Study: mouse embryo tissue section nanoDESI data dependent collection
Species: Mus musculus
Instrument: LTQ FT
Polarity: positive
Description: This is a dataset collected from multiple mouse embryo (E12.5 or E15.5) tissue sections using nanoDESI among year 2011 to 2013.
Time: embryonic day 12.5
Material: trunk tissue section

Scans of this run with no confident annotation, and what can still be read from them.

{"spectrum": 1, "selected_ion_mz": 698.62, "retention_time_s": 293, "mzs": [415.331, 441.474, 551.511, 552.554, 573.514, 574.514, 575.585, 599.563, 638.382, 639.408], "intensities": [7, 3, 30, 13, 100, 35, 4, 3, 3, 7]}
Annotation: Reads as inorganic or metal-containing ion. Confidence 0.65.

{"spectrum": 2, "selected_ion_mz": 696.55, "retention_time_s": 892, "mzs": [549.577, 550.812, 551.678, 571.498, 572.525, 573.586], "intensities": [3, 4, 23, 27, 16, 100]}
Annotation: Reads as inorganic or metal-containing ion. Confidence 0.65.

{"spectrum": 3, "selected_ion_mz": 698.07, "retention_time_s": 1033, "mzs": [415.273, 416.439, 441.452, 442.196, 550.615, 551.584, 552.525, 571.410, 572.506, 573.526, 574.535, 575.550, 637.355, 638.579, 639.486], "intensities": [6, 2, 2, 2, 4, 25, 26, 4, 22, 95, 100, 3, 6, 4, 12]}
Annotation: Reads as inorganic or metal-containing ion. Confidence 0.65.

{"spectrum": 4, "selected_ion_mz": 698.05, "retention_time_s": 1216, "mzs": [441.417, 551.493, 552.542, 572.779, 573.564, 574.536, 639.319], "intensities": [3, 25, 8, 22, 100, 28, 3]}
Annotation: Reads as inorganic or metal-containing ion. Confidence 0.65.

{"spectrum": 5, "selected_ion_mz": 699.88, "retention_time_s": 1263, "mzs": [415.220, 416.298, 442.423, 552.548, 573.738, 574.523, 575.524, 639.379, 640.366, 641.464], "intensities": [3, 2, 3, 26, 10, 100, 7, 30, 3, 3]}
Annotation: Reads as inorganic or metal-containing ion. Confidence 0.65.

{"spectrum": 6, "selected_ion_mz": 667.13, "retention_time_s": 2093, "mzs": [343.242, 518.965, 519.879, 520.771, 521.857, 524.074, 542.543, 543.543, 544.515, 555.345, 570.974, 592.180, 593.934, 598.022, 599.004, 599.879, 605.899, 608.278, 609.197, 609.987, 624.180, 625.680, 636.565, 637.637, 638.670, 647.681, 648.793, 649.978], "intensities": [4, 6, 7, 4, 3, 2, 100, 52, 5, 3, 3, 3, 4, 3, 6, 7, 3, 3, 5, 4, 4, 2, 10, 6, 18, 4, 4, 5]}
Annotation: Reads as inorganic or metal-containing ion. Confidence 0.65.
